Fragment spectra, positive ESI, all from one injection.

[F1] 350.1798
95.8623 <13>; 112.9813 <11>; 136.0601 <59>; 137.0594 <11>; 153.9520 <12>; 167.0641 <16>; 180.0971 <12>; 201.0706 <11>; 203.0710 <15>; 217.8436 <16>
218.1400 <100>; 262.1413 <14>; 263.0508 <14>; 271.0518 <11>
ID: [M+H]+ of C16H23N5O4; a weak lead is N6-Cyclohexyladenosine, OCC1OC(n2cnc3c(NC4CCCCC4)ncnc32)C(O)C1O or something close to it. Class: Purine nucleosides. Retention time: 3.5 min.
Chance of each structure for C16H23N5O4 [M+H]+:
  N6-Cyclohexyladenosine, OCC1OC(n2cnc3c(NC4CCCCC4)ncnc32)C(O)C1O (0.21)
  something else (0.79)
Fragment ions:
  m/z 136.0601 C4H10NO4+
  m/z 137.0594 C8H9O2+
  m/z 180.0971 C5H14N3O4+
  m/z 203.0710 C12H11O3+
  m/z 218.1400 C11H16N5+

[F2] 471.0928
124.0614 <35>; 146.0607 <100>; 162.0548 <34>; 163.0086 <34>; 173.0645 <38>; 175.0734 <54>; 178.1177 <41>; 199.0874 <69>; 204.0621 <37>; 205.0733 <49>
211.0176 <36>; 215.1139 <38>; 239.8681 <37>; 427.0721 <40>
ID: Likely Cc1cc(=O)oc2cc(OCC(=O)NC(Cc3c[nH]c4ccc(O)cc34)C(=O)O)c(Cl)cc12 (C23H19ClN2O7, [M+H]+). Retention time: 4.0 min.

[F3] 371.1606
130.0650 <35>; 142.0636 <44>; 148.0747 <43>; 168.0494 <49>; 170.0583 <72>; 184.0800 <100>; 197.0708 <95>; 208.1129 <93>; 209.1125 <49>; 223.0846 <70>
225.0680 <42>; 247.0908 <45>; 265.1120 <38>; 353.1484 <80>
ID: Best ion formula, uncertain: C20H23N2O5+. This scan alone may not settle the call. Retention time: 3.8 min.
Fragment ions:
  m/z 130.0650 C9H8N+
  m/z 148.0747 C9H10NO+
  m/z 197.0708 C12H9N2O+
  m/z 208.1129 C15H14N+
  m/z 353.1484 C20H21N2O4+ loss of H2O

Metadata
Instrument: maXis
Sample metadata: material: natural product library compound MLS001159063; run type: standard; method: Bruker maXis qTOF, positive ESI, C18 reversed phase LC-MS/MS
Project: NIH Natural Products Library
